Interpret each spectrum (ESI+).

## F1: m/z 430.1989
'107.0859': 132 = C8H11+
'125.0962': 131 = C8H13O+
'191.0702': 69 = C11H11O3+
'219.1014': 67 = C13H15O3+
'233.1170': 90 = C14H17O3+ (loss of C7H16ClNO3)
'243.1379': 54
'257.1534': 47
'259.1328': 152
'261.1121': 142
'285.1483': 149 = C18H21O3+ (loss of C3H12ClNO3)
'287.1276': 464
'303.1588': 189 = C18H23O4+ (loss of C3H10ClNO2)
'339.1354': 43 = C18H24ClO4+ (loss of C3H9NO2)
'345.1696': 280 = C17H28ClNO4+•
'381.1462': 999 = C20H26ClO5+ (loss of CH7NO)
Annotation?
Ion formula probably C21H33ClNO6+. (p = 0.59). tR 9.1 min.

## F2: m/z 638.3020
'87.0446': 237 = C4H7O2+
'105.0551': 47 = C4H9O3+
'155.0703': 999 = C8H11O3+
'173.0810': 206 = C8H13O4+
'191.0915': 74 = C8H15O5+
'241.1070': 124 = C12H17O5+
'259.1176': 328 = C12H19O6+
'345.1544': 291 = C16H25O8+
'363.1648': 43 = C16H27O9+
'431.1913': 110 = C20H31O10+
'517.2280': 43 = C24H37O12+ (loss of C4H11NO3)
What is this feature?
[M+NH4]+ of C28H44O15, probably CC(O)CC(=O)OC(C)CC(=O)OC(C)CC(=O)OC(C)CC(=O)OC(C)CC(=O)OC(C)CC(=O)OC(C)CC(=O)O. Likely class: Carboxylic acids and derivatives. (p = 0.75). tR 8.9 min.
Chance of each structure for C28H44O15 [M+NH4]+: 0.75 CC(O)CC(=O)OC(C)CC(=O)OC(C)CC(=O)OC(C)CC(=O)OC(C)CC(=O)OC(C)CC(=O)OC(C)CC(=O)O; 0.25 none of these

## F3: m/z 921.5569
'79.0549': 467 = C6H7+
'81.0341': 528 = C5H5O+
'81.0705': 999 = C6H9+
'91.0548': 467 = C7H7+
'93.0704': 583 = C7H9+
'95.0497': 593 = C6H7O+
'105.0703': 464 = C8H9+
'107.0496': 458 = C7H7O+
'107.0860': 516 = C8H11+
'109.0652': 936 = C7H9O+
'119.0858': 344 = C9H11+
'121.0651': 655 = C8H9O+
'125.0963': 382 = C8H13O+
'131.0857': 392 = C10H11+
'137.0598': 384 = C8H9O2+
'145.1013': 406 = C11H13+
'149.0962': 486 = C10H13O+
'163.1118': 535 = C11H15O+
Identity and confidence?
Ion formula probably C50H81O15+. (p = 0.55). tR 8.9 min.

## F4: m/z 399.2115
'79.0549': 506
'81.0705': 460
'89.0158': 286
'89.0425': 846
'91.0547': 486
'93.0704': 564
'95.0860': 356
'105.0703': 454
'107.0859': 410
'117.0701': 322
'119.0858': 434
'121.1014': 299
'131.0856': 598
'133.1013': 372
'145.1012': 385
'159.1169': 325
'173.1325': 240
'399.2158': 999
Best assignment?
Small ions: 173.1325 C13H17+, 159.1169 C12H15+, 145.1012 C11H13+, 133.1013 C10H13+, 131.0856 C10H11+, 121.1014 C9H13+, 119.0858 C9H11+, 117.0701 C9H9+, 107.0859 C8H11+, 105.0703 C8H9+, 95.0860 C7H11+, 93.0704 C7H9+, 91.0547 C7H7+, 81.0705 C6H9+. Possible markers: 91.0547 (benzyl or tropylium). tR 9.1 min.

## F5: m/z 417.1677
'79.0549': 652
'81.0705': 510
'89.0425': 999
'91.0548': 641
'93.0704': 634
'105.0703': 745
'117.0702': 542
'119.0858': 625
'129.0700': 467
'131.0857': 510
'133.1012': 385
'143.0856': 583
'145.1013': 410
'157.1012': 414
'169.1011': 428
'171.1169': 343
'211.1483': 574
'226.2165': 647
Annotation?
Small ions: 171.1169 C13H15+, 169.1011 C13H13+, 157.1012 C12H13+, 145.1013 C11H13+, 143.0856 C11H11+, 133.1012 C10H13+, 131.0857 C10H11+, 129.0700 C10H9+, 119.0858 C9H11+, 117.0702 C9H9+, 105.0703 C8H9+, 93.0704 C7H9+, 91.0548 C7H7+, 79.0549 C6H7+. Possible markers: 91.0548 (benzyl or tropylium). tR 8.9 min.

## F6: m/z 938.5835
'79.0549': 520 = C6H7+
'81.0341': 511 = C5H5O+
'81.0705': 999 = C6H9+
'91.0548': 482 = C7H7+
'93.0704': 559 = C7H9+
'95.0497': 561 = C6H7O+
'105.0703': 444 = C8H9+
'107.0496': 434 = C7H7O+
'107.0859': 552 = C8H11+
'109.0652': 969 = C7H9O+
'121.0650': 695 = C8H9O+
'121.1014': 370 = C9H13+
'125.0963': 368 = C8H13O+
'131.0856': 400 = C10H11+
'137.0598': 391 = C8H9O2+
'145.1012': 407 = C11H13+
'149.0962': 562 = C10H13O+
'163.1118': 591 = C11H15O+
Annotation?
Likely formula C50H80O15 ([M+NH4]+, ion C50H84NO15+). (p = 0.82). tR 8.9 min.

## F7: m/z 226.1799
'81.0705': 328 = C6H9+ (loss of C7H15NO2)
'83.0862': 242 = C6H11+ (loss of C7H13NO2)
'91.0548': 197 = C7H7+ (loss of C6H17NO2)
'93.0704': 125 = C7H9+ (loss of C6H15NO2)
'95.0860': 242 = C7H11+ (loss of C6H13NO2)
'97.1017': 152 = C7H13+ (loss of C6H11NO2)
'107.0859': 198 = C8H11+ (loss of C5H13NO2)
'120.0891': 125
'121.1014': 194 = C9H13+ (loss of C4H11NO2)
'134.1046': 277
'150.0996': 151
'162.1358': 192
'163.1481': 361 = C12H19+ (loss of CH5NO2)
'175.1074': 375
'180.1747': 770 = C12H22N+ (loss of CH2O2)
'190.1309': 999
'208.1694': 173 = C13H22NO+ (loss of H2O)
'226.1802': 979 = C13H24NO2+ (precursor)
What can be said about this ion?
Likely formula C13H23NO2 ([M+H]+, ion C13H24NO2+). (p = 0.71). tR 9.1 min.

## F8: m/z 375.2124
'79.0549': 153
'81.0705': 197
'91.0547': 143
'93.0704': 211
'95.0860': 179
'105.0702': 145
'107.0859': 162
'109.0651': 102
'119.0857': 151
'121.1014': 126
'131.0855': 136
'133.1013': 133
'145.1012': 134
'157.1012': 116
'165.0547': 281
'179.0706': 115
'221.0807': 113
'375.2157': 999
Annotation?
Small ions: 157.1012 C12H13+, 145.1012 C11H13+, 133.1013 C10H13+, 131.0855 C10H11+, 121.1014 C9H13+, 119.0857 C9H11+, 109.0651 C7H9O+, 107.0859 C8H11+, 105.0702 C8H9+, 95.0860 C7H11+, 93.0704 C7H9+, 91.0547 C7H7+, 81.0705 C6H9+, 79.0549 C6H7+. Possible markers: 91.0547 (benzyl or tropylium). tR 9.0 min.

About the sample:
Species named by the depositors: Lingulodinium
Instrument: Q Exactive
Method: positive mode
Material: seawater dissolved organic matter (PPL extracted)
Setting: coastal pier, red tide bloom
Project: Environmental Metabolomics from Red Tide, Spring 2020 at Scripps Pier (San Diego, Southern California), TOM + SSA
